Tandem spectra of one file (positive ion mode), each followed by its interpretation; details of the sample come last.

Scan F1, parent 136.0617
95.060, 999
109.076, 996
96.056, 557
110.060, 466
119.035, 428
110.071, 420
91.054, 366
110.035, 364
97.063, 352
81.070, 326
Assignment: Ion formula probably C5H6N5+. Some main peaks are unassigned, so the spectrum may be mixed. Elutes at 488 s.

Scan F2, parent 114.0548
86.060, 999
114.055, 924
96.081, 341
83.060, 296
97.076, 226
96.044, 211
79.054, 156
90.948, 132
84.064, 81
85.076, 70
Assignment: C5H8NO2+; most likely C5H7NO2 as [M+H]+. No structure assigned. Confidence 0.80. Elutes at 454 s.
Assigned peaks: m/z 86.060 C4H8NO+ (loss of CO); m/z 96.044 C5H6NO+ (loss of H2O); m/z 114.055 C5H8NO2+ (precursor)

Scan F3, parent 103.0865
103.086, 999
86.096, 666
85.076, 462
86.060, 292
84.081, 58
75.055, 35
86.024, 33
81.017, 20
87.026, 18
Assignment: C4H11N2O+; most likely C4H10N2O as [M+H]+. No structure assigned. Confidence 0.93. Elutes at 604 s.
Assigned peaks: m/z 75.055 C2H7N2O+ (loss of C2H4); m/z 85.076 C4H9N2+ (loss of H2O); m/z 86.060 C4H8NO+ (loss of NH3); m/z 103.086 C4H11N2O+ (precursor)

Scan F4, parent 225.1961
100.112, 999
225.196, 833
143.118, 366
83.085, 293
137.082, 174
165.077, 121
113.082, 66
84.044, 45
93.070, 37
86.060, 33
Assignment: Likely Dicyclohexylurea, O=C(NC1CCCCC1)NC1CCCCC1 (C13H24N2O, [M+H]+). Confidence 0.83. Elutes at 526 s.
Candidates for C13H24N2O [M+H]+, with the chance of each: 0.83 Dicyclohexylurea, O=C(NC1CCCCC1)NC1CCCCC1; 0.17 something else
Assigned peaks: m/z 83.085 C6H11+ (*C1CCCCC1); m/z 84.044 C4H6NO+; m/z 100.112 C6H14N+ (*NC1CCCCC1); m/z 143.118 C7H15N2O+ (*NC(=O)NC1CCCCC1); m/z 225.196 C13H25N2O+ (precursor)

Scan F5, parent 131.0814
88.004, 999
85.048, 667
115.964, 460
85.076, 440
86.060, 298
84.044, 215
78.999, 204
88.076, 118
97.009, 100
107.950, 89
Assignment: C5H11N2O2+; most likely C5H10N2O2 as [M+H]+. No structure assigned. Some main peaks are unassigned, so the spectrum may be mixed. Elutes at 607 s.

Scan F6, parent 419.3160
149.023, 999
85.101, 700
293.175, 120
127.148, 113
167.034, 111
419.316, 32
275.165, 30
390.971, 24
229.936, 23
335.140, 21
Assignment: [M+H]+ of C26H42O4; probably Diisononyl phthalate, CC(C)CCCCCCOC(=O)c1ccccc1C(=O)OCCCCCCC(C)C or a near isomer. Confidence 0.84. Elutes at 446 s.
Candidates for C26H42O4 [M+H]+, with the chance of each: 0.37 Diisononyl phthalate, CC(C)CCCCCCOC(=O)c1ccccc1C(=O)OCCCCCCC(C)C; 0.08 Bis(3,5,5-trimethylhexyl) phthalate, CC(CCOC(=O)c1ccccc1C(=O)OCCC(C)CC(C)(C)C)CC(C)(C)C; 0.55 something else
Assigned peaks: m/z 85.101 C6H13+; m/z 127.148 C9H19+; m/z 149.023 C8H5O3+; m/z 167.034 C8H7O4+; m/z 293.175 C17H25O4+; m/z 419.316 C26H43O4+ (precursor)

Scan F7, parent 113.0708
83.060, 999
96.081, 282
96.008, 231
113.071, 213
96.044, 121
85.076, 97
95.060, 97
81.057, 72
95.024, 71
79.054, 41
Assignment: C5H9N2O+; most likely C5H8N2O as [M+H]+. No structure assigned. Confidence 0.80. Elutes at 442 s.
Assigned peaks: m/z 83.060 C4H7N2+ (loss of CH2O); m/z 85.076 C4H9N2+ (loss of CO); m/z 95.060 C5H7N2+ (loss of H2O); m/z 96.044 C5H6NO+ (loss of NH3); m/z 113.071 C5H9N2O+ (precursor)

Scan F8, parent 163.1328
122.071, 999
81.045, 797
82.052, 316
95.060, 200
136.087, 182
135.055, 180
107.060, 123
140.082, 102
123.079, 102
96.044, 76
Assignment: No formula scored well. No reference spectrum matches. Elutes at 493 s.

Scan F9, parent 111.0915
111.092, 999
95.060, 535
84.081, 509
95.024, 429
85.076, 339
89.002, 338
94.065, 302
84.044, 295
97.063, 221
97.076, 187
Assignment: Ion formula probably C6H11N2+. Confidence 0.88. Elutes at 502 s.
Assigned peaks: m/z 84.081 C5H10N+ (loss of HCN); m/z 85.076 C4H9N2+ (loss of C2H2); m/z 94.065 C6H8N+ (loss of NH3); m/z 95.060 C5H7N2+ (loss of CH4); m/z 97.076 C5H9N2+ (loss of CH2); m/z 111.092 C6H11N2+ (precursor)

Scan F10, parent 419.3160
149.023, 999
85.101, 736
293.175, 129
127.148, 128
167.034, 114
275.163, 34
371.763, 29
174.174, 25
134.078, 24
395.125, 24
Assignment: [M+H]+ of C26H42O4; probably Diisononyl phthalate, CC(C)CCCCCCOC(=O)c1ccccc1C(=O)OCCCCCCC(C)C or a near isomer. Confidence 0.84. Elutes at 504 s.
Candidates for C26H42O4 [M+H]+, with the chance of each: 0.36 Diisononyl phthalate, CC(C)CCCCCCOC(=O)c1ccccc1C(=O)OCCCCCCC(C)C; 0.08 Bis(3,5,5-trimethylhexyl) phthalate, CC(CCOC(=O)c1ccccc1C(=O)OCCC(C)CC(C)(C)C)CC(C)(C)C; 0.56 something else
Assigned peaks: m/z 85.101 C6H13+; m/z 127.148 C9H19+; m/z 149.023 C8H5O3+; m/z 167.034 C8H7O4+; m/z 293.175 C17H25O4+

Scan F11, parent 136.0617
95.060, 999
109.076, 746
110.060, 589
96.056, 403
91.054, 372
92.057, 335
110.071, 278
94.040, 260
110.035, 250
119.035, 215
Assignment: Ion formula probably C5H6N5+. Some main peaks are unassigned, so the spectrum may be mixed. Elutes at 422 s.

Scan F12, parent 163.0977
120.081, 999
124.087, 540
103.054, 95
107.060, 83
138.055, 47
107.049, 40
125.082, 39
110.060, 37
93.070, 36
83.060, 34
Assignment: The ion is C8H11N4+. Elutes at 486 s.

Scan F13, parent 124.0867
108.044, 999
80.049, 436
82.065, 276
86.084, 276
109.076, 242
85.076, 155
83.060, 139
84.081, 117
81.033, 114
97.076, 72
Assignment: The ion is C6H10N3+. Elutes at 509 s.

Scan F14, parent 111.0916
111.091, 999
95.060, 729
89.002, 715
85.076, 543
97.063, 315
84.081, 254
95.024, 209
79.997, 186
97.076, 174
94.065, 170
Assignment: Ion formula probably C6H11N2+. Confidence 0.88. Elutes at 549 s.
Assigned peaks: m/z 84.081 C5H10N+ (loss of HCN); m/z 85.076 C4H9N2+ (loss of C2H2); m/z 94.065 C6H8N+ (loss of NH3); m/z 95.060 C5H7N2+ (loss of CH4); m/z 97.076 C5H9N2+ (loss of CH2); m/z 111.091 C6H11N2+ (precursor)

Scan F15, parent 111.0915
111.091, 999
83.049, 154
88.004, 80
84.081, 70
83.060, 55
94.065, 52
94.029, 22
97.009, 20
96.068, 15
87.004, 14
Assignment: The ion is C6H11N2+. Elutes at 437 s.

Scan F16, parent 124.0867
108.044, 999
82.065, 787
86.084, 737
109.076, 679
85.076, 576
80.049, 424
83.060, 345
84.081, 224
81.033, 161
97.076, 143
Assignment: The ion is C6H10N3+. Confidence 0.91. Elutes at 612 s.
Assigned peaks: m/z 80.049 C5H6N+ (loss of CH4N2); m/z 82.065 C5H8N+ (loss of CH2N2); m/z 83.060 C4H7N2+ (loss of C2H3N); m/z 84.081 C5H10N+ (loss of CN2); m/z 85.076 C4H9N2+ (loss of C2HN); m/z 97.076 C5H9N2+ (loss of HCN)

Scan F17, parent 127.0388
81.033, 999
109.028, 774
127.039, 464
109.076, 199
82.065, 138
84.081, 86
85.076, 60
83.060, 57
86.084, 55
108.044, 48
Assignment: Ion formula probably C6H7O3+. The call may need more than this one scan. Confidence 0.84. Elutes at 519 s.
Assigned peaks: m/z 81.033 C5H5O+ (loss of CH2O2); m/z 109.028 C6H5O2+ (loss of H2O); m/z 127.039 C6H7O3+ (precursor)

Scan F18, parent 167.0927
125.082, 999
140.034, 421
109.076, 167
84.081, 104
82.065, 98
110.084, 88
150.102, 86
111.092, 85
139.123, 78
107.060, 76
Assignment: C7H11N4O+; most likely C7H10N4O as [M+H]+. No structure assigned. Confidence 0.81. Elutes at 594 s.
Candidates for C7H10N4O [M+H]+, with the chance of each: 0.05 CC(=O)Nc1ncc(C)c(N)n1 (in silico); 0.04 4-amino-5-formamidomethyl-2-methylpyrimidine, Cc1ncc(CNC=O)c(N)n1; 0.03 CC(=O)Nc1nnc(C)c(C)n1 (in silico); 0.88 something else
Assigned peaks: m/z 82.065 C5H8N+ (loss of C2H3N3O); m/z 84.081 C5H10N+ (loss of C2HN3O); m/z 107.060 C6H7N2+ (loss of CH4N2O); m/z 109.076 C6H9N2+ (loss of CH2N2O); m/z 111.092 C6H11N2+ (loss of CN2O); m/z 125.082 C5H9N4+ (loss of C2H2O)

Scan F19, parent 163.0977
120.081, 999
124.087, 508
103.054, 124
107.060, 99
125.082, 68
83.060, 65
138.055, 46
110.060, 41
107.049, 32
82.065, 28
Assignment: The ion is C8H11N4+. Elutes at 532 s.

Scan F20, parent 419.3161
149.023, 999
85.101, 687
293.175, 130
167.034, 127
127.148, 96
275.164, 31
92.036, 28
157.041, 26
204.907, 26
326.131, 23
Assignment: [M+H]+ of C26H42O4; probably Diisononyl phthalate, CC(C)CCCCCCOC(=O)c1ccccc1C(=O)OCCCCCCC(C)C or a near isomer. Confidence 0.84. Elutes at 549 s.
Candidates for C26H42O4 [M+H]+, with the chance of each: 0.36 Diisononyl phthalate, CC(C)CCCCCCOC(=O)c1ccccc1C(=O)OCCCCCCC(C)C; 0.08 Bis(3,5,5-trimethylhexyl) phthalate, CC(CCOC(=O)c1ccccc1C(=O)OCCC(C)CC(C)(C)C)CC(C)(C)C; 0.56 something else
Assigned peaks: m/z 85.101 C6H13+; m/z 127.148 C9H19+; m/z 149.023 C8H5O3+; m/z 167.034 C8H7O4+; m/z 293.175 C17H25O4+

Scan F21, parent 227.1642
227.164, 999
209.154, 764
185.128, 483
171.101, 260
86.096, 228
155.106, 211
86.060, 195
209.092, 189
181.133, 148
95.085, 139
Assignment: Precursor loses H2O to 209.154, C4H8 to 171.101. Small ions: 171.101 C9H15O3+, 155.106 C9H15O2+, 95.085 C7H11+. No formula scored well. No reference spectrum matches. Elutes at 457 s.

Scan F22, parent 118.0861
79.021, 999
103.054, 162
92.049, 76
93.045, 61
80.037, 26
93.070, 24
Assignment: Ion formula probably C5H12NO2+. Some main peaks are unassigned, so the spectrum may be mixed. Elutes at 537 s.

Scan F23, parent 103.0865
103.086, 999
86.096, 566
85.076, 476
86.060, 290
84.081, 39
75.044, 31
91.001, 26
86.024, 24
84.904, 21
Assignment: C4H11N2O+; most likely C4H10N2O as [M+H]+. No structure assigned. Confidence 0.93. Elutes at 582 s.
Assigned peaks: m/z 85.076 C4H9N2+ (loss of H2O); m/z 86.060 C4H8NO+ (loss of NH3); m/z 103.086 C4H11N2O+ (precursor)

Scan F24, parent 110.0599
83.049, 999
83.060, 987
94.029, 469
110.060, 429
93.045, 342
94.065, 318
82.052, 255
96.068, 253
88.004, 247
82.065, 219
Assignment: Ion formula probably C6H8NO+. Elutes at 419 s.

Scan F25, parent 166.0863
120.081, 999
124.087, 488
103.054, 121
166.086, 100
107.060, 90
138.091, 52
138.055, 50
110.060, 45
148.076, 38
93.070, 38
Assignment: Likely Phenylalanine, NC(Cc1ccccc1)C(=O)O (C9H11NO2, [M+H]+). Class: Carboxylic acids and derivatives. Confidence 0.87. Elutes at 461 s.
Candidates for C9H11NO2 [M+H]+, with the chance of each: 0.87 Phenylalanine, NC(Cc1ccccc1)C(=O)O; 0.13 something else
Assigned peaks: m/z 103.054 C8H7+ (loss of CH5NO2); m/z 110.060 C6H8NO+ (loss of C3H4O); m/z 120.081 C8H10N+ phenylalanine immonium; m/z 138.055 C7H8NO2+ (loss of C2H4); m/z 138.091 C8H12NO+ (loss of CO); m/z 166.086 C9H12NO2+ (precursor)

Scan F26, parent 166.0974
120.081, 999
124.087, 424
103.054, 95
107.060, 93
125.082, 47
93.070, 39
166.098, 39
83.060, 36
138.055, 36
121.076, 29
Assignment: C8H12N3O+; most likely C8H11N3O as [M+H]+. No structure assigned. Elutes at 539 s.

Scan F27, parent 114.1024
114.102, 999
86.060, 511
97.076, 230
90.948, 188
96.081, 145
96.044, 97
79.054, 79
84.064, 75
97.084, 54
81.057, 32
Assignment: C5H12N3+; most likely C5H11N3 as [M+H]+. No structure assigned. Elutes at 503 s.

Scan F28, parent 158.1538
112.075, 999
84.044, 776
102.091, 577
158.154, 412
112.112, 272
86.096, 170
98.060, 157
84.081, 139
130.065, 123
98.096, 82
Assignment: C9H20NO+; most likely C9H19NO as [M+H]+. No structure assigned. Elutes at 515 s.

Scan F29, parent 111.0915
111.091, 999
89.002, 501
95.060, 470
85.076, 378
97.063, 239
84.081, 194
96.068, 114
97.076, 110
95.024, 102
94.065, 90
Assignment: Ion formula probably C6H11N2+. Confidence 0.88. Elutes at 587 s.
Assigned peaks: m/z 84.081 C5H10N+ (loss of HCN); m/z 85.076 C4H9N2+ (loss of C2H2); m/z 94.065 C6H8N+ (loss of NH3); m/z 95.060 C5H7N2+ (loss of CH4); m/z 97.076 C5H9N2+ (loss of CH2); m/z 111.091 C6H11N2+ (precursor)

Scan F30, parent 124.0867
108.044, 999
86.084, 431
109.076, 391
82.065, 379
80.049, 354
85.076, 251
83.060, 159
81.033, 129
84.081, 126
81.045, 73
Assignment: The ion is C6H10N3+. Elutes at 552 s.

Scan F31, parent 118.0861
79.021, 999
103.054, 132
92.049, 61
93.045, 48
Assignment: Ion formula probably C5H12NO2+. Some main peaks are unassigned, so the spectrum may be mixed. Elutes at 488 s.

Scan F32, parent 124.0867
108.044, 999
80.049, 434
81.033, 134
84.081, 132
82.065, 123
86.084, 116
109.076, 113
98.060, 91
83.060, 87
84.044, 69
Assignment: Ion formula probably C6H10N3+. Elutes at 459 s.

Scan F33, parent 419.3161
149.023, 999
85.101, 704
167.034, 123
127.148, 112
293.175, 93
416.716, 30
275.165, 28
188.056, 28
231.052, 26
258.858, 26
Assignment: [M+H]+ of C26H42O4; probably Diisononyl phthalate, CC(C)CCCCCCOC(=O)c1ccccc1C(=O)OCCCCCCC(C)C or a near isomer. Confidence 0.83. Elutes at 615 s.
Candidates for C26H42O4 [M+H]+, with the chance of each: 0.36 Diisononyl phthalate, CC(C)CCCCCCOC(=O)c1ccccc1C(=O)OCCCCCCC(C)C; 0.08 Bis(3,5,5-trimethylhexyl) phthalate, CC(CCOC(=O)c1ccccc1C(=O)OCCC(C)CC(C)(C)C)CC(C)(C)C; 0.56 something else
Assigned peaks: m/z 85.101 C6H13+; m/z 127.148 C9H19+; m/z 149.023 C8H5O3+; m/z 167.034 C8H7O4+; m/z 293.175 C17H25O4+

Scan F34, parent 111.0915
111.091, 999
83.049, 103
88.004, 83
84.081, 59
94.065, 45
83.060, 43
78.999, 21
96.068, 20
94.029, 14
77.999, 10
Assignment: The ion is C6H11N2+. Elutes at 458 s.

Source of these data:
Acquired on: Orbitrap Fusion
Run details: material: globomycin standard; method: positive mode, Orbitrap Fusion; run type: standard
Study: Globomycin standard mass spectrums positive and negative mode MS and MS/MS
Accession: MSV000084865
